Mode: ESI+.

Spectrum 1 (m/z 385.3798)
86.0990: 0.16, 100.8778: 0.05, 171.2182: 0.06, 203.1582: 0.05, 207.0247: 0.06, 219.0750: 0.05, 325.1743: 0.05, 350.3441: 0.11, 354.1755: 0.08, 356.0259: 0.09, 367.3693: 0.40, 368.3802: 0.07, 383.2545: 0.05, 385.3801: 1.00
Ion formula probably C23H49N2O2+. It comes off at 300 s.

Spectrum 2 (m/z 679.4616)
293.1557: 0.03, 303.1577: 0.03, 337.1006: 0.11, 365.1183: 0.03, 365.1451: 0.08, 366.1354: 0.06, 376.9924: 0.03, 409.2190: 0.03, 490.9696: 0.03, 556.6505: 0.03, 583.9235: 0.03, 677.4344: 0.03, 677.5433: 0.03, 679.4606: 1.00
Ion formula probably C33H68NaO12+. This ion alone may not settle the call. It comes off at 306 s.

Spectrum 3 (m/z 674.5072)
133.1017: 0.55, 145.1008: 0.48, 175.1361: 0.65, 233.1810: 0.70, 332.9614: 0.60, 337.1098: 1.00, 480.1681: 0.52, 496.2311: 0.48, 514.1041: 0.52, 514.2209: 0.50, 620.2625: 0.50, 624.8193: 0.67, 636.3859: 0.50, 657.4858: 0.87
Ion formula probably C33H72NO12+. A better scan would help confirm this. Much of the strong signal is not assigned to this ion. It comes off at 306 s.

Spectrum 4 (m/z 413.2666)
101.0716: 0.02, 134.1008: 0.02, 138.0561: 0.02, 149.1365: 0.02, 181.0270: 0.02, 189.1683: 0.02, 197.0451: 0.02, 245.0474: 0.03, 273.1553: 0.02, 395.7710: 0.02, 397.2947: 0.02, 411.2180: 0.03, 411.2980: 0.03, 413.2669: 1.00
Ion formula probably C24H38NaO4+. A better scan would help confirm this. It comes off at 297 s.

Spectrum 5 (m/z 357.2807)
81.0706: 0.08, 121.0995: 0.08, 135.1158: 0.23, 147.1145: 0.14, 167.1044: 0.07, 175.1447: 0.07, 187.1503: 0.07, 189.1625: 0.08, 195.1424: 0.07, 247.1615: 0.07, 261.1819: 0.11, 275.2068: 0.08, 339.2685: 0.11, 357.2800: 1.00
Ion formula probably C24H37O2+. It comes off at 294 s.

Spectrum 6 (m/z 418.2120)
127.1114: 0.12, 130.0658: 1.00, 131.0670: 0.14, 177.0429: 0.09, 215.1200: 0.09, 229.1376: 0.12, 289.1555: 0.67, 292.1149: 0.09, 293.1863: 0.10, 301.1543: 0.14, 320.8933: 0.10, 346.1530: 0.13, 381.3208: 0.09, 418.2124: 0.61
Ion C25H28N3O3+, likely [M+H]+ of C25H27N3O3; structure open. A better scan would help confirm this. (p = 0.72). It comes off at 287 s.
Possible structures for C25H27N3O3 [M+H]+ (probability): OC1CCC(Cc2cc(-c3ccccc3)on2)OC1CNCc1c[nH]c2ccccc12 0.28 | something else 0.72
Peaks: 127.1114 C8H15O+ | 130.0658 C9H8N+ | 289.1555 C16H21N2O3+ | 301.1543 C17H21N2O3+ | 418.2124 precursor

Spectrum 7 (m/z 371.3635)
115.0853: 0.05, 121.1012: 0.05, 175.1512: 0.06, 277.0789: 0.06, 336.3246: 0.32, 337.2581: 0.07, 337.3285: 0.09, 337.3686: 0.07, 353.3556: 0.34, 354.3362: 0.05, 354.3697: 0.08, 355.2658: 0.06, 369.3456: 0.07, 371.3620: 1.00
Ion formula probably C22H47N2O2+. It comes off at 300 s.

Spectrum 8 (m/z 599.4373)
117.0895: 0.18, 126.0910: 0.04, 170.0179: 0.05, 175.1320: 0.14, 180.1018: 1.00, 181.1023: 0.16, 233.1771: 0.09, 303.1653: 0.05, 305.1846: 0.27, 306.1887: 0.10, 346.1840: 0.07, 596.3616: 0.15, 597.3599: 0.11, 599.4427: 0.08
The ion is C30H63O11+. A better scan would help confirm this. Much of the strong signal is not assigned to this ion. It comes off at 292 s.

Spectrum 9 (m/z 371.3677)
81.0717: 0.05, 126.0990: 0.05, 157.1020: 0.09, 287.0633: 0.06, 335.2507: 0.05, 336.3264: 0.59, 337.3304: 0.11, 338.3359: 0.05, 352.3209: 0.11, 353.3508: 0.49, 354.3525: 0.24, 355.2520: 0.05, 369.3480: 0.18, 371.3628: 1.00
Low-mass fragments fit 157.1020 C12H13+. It comes off at 306 s.

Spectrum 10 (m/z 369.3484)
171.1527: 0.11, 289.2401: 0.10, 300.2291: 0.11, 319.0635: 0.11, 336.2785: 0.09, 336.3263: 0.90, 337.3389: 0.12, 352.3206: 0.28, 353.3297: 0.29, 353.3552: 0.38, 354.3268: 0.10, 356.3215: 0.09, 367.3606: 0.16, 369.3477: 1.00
Ion formula probably C22H45N2O2+. It comes off at 305 s.

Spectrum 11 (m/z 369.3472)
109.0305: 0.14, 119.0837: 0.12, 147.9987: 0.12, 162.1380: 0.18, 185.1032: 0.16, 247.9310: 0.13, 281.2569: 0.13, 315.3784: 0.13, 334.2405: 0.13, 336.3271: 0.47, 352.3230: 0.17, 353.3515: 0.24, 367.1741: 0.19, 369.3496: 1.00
Ion formula probably C22H45N2O2+. A better scan would help confirm this. It comes off at 307 s.

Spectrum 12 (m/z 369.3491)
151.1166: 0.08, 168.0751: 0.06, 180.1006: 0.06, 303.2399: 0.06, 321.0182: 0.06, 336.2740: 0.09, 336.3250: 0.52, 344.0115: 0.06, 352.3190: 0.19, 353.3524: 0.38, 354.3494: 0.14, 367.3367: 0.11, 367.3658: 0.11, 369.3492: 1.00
Ion formula probably C22H45N2O2+. It comes off at 304 s.

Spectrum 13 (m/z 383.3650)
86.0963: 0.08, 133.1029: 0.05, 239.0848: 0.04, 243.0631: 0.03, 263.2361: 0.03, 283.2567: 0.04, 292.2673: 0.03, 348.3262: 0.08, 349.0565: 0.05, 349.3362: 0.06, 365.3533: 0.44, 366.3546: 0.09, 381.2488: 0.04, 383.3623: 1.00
Ion formula probably C23H47N2O2+. A better scan would help confirm this. (p = 0.82). It comes off at 286 s.
Possible structures for C23H46N2O2 [M+H]+ (probability): N-[3-(dimethylamino)propyl]-12-hydroxyoctadec-9-enamide, CCCCCCC(O)CC=CCCCCCCCC(=O)NCCCN(C)C 0.10 | something else 0.90
Peaks: 86.0963 C5H12N+ | 348.3262 C23H42NO+ | 365.3533 C23H45N2O+ | 383.3623 precursor

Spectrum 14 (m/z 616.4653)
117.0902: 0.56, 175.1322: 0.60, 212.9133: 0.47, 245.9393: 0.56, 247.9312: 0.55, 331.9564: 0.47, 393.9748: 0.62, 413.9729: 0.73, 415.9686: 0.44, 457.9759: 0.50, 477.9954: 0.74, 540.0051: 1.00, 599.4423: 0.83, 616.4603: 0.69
The ion is C30H66NO11+. A better scan would help confirm this. Much of the strong signal is not assigned to this ion. It comes off at 291 s.

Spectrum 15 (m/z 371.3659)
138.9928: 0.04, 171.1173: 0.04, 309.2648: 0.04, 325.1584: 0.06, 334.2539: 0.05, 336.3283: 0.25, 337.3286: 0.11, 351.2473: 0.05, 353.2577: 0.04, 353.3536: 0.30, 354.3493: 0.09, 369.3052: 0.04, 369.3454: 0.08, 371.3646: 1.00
Ion formula probably C22H47N2O2+. A better scan would help confirm this. It comes off at 301 s.

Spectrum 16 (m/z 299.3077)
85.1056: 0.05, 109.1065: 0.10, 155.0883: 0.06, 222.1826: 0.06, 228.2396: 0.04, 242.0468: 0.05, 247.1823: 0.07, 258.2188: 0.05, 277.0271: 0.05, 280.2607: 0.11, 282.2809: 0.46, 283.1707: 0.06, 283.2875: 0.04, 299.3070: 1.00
The ion is C18H39N2O+. A better scan would help confirm this. It comes off at 304 s.

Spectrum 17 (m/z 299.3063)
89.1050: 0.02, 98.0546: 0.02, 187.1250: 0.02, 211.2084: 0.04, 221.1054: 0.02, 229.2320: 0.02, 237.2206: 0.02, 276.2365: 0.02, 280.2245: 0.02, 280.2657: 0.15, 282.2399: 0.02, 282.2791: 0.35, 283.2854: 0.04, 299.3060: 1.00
[M+H]+ of C18H38N2O; a weak lead is N-(4-aminobutyl)tetradecanamide, CCCCCCCCCCCCCC(=O)NCCCCN or something close to it. (p = 0.58). It comes off at 305 s.
Possible structures for C18H38N2O [M+H]+ (probability): N-(4-aminobutyl)tetradecanamide, CCCCCCCCCCCCCC(=O)NCCCCN 0.09 | CCCCCCCCCCCCC(=O)NCCCCCN (in silico) 0.08 | CCCCCCCCCCCCCCC(=O)NCCCN (in silico) 0.03 | something else 0.80
Peaks: 282.2791 C18H36NO+ | 299.3060 precursor

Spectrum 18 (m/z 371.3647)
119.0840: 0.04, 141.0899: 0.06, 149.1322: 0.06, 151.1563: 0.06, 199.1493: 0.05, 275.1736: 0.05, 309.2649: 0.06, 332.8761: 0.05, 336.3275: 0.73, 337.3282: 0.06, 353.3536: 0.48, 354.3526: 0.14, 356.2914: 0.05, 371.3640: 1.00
Ion formula probably C22H47N2O2+. (p = 0.62). It comes off at 298 s.
Peaks: 149.1322 C11H17+ | 336.3275 C22H42NO+ | 353.3536 C22H45N2O+ | 371.3640 precursor

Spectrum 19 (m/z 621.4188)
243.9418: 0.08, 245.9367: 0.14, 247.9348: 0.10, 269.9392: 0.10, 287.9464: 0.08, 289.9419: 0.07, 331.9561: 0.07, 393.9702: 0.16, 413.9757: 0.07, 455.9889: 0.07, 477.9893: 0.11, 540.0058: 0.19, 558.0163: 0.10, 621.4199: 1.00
The ion is C30H62NaO11+. This ion alone may not settle the call. It comes off at 291 s.

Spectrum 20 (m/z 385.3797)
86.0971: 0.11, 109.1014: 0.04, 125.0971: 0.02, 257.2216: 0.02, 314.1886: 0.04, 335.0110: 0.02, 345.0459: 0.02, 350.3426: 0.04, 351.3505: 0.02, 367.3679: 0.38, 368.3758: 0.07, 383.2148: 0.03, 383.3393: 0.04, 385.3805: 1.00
Ion formula probably C23H49N2O2+. (p = 0.57). It comes off at 300 s.
Peaks: 86.0971 C5H12N+ | 109.1014 C8H13+ | 125.0971 C8H13O+ | 257.2216 C14H29N2O2+ | 350.3426 C23H44NO+ | 367.3679 C23H47N2O+ | 385.3805 precursor

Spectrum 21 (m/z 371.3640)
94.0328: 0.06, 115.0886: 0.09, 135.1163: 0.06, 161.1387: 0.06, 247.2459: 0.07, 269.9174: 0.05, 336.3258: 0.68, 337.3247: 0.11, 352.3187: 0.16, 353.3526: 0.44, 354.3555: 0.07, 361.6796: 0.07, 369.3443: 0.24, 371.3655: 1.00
Ion formula probably C22H47N2O2+. (p = 0.83). It comes off at 302 s.
Peaks: 135.1163 C10H15+ | 336.3258 C22H42NO+ | 353.3526 C22H45N2O+ | 371.3655 precursor

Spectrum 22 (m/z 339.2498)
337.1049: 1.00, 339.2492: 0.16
Ion formula probably C18H36NaO4+. A better scan would help confirm this. Much of the strong signal is not assigned to this ion. It comes off at 298 s.

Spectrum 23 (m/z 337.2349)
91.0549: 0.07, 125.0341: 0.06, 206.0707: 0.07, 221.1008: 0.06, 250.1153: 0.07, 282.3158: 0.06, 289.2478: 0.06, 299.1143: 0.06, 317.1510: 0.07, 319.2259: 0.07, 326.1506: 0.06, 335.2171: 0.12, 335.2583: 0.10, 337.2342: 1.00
Ion formula probably C18H34NaO4+. This ion alone may not settle the call. It comes off at 308 s.

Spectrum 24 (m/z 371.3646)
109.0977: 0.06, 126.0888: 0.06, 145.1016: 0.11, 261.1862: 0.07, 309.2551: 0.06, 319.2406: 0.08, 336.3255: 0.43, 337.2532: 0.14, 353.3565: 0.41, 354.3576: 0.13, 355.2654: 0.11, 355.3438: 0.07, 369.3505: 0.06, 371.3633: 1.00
Ion formula probably C22H47N2O2+. It comes off at 296 s.

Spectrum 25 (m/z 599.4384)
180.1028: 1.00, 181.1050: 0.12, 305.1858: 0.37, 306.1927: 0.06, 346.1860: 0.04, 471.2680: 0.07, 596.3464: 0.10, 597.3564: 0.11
The ion is C30H63O11+. A better scan would help confirm this. Much of the strong signal is not assigned to this ion. It comes off at 289 s.

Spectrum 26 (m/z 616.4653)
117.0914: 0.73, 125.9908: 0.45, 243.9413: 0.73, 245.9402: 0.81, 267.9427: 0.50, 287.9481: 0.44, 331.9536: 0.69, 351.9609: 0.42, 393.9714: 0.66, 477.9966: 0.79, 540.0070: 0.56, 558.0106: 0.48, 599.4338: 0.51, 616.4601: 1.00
The ion is C30H66NO11+. A better scan would help confirm this. Much of the strong signal is not assigned to this ion. It comes off at 290 s.

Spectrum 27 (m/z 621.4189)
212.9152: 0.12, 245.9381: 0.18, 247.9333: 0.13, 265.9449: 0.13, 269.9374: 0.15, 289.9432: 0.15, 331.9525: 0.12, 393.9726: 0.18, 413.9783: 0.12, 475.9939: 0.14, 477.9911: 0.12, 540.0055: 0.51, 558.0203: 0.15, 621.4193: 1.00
The ion is C30H62NaO11+. This ion alone may not settle the call. Much of the strong signal is not assigned to this ion. It comes off at 290 s.

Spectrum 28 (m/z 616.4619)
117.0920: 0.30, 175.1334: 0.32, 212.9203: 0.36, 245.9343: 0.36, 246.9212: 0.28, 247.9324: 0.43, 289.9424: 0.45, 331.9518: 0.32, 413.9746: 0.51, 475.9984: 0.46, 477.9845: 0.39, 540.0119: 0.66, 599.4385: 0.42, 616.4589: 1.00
Low-mass fragments fit 117.0920 C6H13O2+. It comes off at 292 s.

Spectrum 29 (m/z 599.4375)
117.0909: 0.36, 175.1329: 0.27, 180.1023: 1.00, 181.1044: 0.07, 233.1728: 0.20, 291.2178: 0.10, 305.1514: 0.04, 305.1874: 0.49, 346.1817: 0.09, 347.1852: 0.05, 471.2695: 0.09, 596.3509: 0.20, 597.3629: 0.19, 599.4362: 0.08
The ion is C30H63O11+. A better scan would help confirm this. Much of the strong signal is not assigned to this ion. It comes off at 291 s.

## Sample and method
Organism or sample type: Homo sapiens
MS platform: impact
Preparation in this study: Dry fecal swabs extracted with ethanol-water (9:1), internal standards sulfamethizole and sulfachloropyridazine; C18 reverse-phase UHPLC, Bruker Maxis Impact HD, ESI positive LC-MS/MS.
Sample: clinical group: healthy; extract: ethanol-water (9:1); time: day 2; method: C18 reverse phase, ESI positive, Maxis Impact HD; material: feces
Title: Malawi Legume Study
